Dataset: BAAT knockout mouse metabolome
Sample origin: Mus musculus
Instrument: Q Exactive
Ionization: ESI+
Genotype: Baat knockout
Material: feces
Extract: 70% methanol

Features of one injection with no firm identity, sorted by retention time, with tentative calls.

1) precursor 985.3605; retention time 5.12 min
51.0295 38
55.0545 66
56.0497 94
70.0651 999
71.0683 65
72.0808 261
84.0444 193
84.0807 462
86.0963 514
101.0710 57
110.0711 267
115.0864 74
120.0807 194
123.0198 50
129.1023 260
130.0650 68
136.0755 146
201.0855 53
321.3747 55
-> Small ions: 136.0755 C8H10NO+, 130.0650 C9H8N+, 129.1023 C6H13N2O+, 120.0807 C8H10N+, 115.0864 C5H11N2O+, 110.0711 C5H8N3+, 101.0710 C4H9N2O+, 86.0963 C5H12N+, 84.0807 C5H10N+, 84.0444 C4H6NO+, 72.0808 C4H10N+, 70.0651 C4H8N+, 56.0497 C3H6N+, 55.0545 C4H7+.

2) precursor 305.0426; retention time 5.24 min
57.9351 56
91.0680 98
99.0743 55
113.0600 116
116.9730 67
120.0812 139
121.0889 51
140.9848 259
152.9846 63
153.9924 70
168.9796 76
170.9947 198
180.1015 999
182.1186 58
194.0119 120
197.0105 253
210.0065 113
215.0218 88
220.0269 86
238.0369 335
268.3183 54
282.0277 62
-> Small ions: 120.0812 C8H10N+, 113.0600 C6H9O2+.

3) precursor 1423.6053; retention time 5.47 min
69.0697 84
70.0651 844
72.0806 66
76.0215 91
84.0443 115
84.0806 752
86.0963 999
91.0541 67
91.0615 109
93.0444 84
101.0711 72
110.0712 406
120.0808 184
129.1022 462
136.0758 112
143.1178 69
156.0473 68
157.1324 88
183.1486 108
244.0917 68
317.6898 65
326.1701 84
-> Small ions: 143.1178 C7H15N2O+, 136.0758 C8H10NO+, 129.1022 C6H13N2O+, 120.0808 C8H10N+, 110.0712 C5H8N3+, 101.0711 C4H9N2O+, 93.0444 C5H5N2+, 91.0541 C7H7+, 86.0963 C5H12N+, 84.0806 C5H10N+, 84.0443 C4H6NO+, 72.0806 C4H10N+, 70.0651 C4H8N+, 69.0697 C5H9+.

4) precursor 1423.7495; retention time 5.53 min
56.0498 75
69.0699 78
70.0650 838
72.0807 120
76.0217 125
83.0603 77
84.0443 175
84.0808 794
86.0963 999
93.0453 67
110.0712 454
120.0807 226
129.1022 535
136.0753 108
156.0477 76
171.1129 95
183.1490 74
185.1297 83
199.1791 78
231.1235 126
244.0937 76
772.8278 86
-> Small ions: 171.1129 C8H15N2O2+, 136.0753 C8H10NO+, 129.1022 C6H13N2O+, 120.0807 C8H10N+, 110.0712 C5H8N3+, 86.0963 C5H12N+, 84.0808 C5H10N+, 84.0443 C4H6NO+, 83.0603 C4H7N2+, 72.0807 C4H10N+, 70.0650 C4H8N+, 69.0699 C5H9+, 56.0498 C3H6N+.

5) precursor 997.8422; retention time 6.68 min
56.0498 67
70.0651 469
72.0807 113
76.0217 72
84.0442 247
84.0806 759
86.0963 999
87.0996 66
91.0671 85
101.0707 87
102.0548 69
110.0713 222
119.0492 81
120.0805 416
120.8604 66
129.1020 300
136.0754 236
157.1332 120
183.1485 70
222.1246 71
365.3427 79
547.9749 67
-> Small ions: 157.1332 C8H17N2O+, 136.0754 C8H10NO+, 129.1020 C6H13N2O+, 120.0805 C8H10N+, 110.0713 C5H8N3+, 102.0548 C4H8NO2+, 101.0707 C4H9N2O+, 86.0963 C5H12N+, 84.0806 C5H10N+, 84.0442 C4H6NO+, 72.0807 C4H10N+, 70.0651 C4H8N+, 56.0498 C3H6N+.

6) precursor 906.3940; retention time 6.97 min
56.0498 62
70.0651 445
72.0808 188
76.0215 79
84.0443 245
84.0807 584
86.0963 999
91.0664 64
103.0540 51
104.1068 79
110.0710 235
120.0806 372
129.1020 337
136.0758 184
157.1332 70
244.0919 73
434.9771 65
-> Small ions: 157.1332 C8H17N2O+, 136.0758 C8H10NO+, 129.1020 C6H13N2O+, 120.0806 C8H10N+, 110.0710 C5H8N3+, 104.1068 C5H14NO+, 103.0540 C8H7+, 86.0963 C5H12N+, 84.0807 C5H10N+, 84.0443 C4H6NO+, 72.0808 C4H10N+, 70.0651 C4H8N+, 56.0498 C3H6N+.

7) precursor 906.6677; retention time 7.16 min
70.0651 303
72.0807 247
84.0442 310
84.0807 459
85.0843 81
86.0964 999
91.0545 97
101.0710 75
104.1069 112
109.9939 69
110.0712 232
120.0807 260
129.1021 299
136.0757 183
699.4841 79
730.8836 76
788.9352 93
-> Small ions: 136.0757 C8H10NO+, 129.1021 C6H13N2O+, 120.0807 C8H10N+, 110.0712 C5H8N3+, 104.1069 C5H14NO+, 101.0710 C4H9N2O+, 91.0545 C7H7+, 86.0964 C5H12N+, 84.0807 C5H10N+, 84.0442 C4H6NO+, 72.0807 C4H10N+, 70.0651 C4H8N+.
